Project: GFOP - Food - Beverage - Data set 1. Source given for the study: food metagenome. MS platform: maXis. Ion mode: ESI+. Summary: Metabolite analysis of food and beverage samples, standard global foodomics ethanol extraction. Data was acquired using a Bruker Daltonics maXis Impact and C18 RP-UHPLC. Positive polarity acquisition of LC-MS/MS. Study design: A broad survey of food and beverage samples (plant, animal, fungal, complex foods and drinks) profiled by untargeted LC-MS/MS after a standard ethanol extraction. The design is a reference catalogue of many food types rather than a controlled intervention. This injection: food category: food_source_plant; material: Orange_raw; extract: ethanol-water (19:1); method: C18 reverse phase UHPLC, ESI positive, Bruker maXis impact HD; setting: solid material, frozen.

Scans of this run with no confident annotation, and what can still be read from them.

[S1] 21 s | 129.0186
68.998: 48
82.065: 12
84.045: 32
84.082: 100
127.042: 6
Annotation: Precursor loses C2H4O2 to 68.998. No formula scored well. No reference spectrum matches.

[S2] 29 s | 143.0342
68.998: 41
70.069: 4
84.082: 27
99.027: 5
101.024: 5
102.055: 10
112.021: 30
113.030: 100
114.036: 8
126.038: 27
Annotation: No formula scored well. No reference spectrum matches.

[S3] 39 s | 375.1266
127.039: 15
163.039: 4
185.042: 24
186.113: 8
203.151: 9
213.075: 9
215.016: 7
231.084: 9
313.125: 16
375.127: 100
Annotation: Best ion formula, uncertain: C14H24NaO10+.
Peaks:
375.127 C14H24NaO10+ (precursor)
313.125 C13H22NaO7+
231.084 C8H16NaO6+
215.016 C6H8NaO7+
185.042 C6H10NaO5+
163.039 C9H7O3+
127.039 C6H7O3+
Structure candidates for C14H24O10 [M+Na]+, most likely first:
CCOC1OC(COC(=O)CC(C)(O)CC(=O)O)C(O)C(O)C1O 10%
CCOC1OC(CO)C(OC(=O)CC(C)(O)CC(=O)O)C(O)C1O 7%
none of these 83%
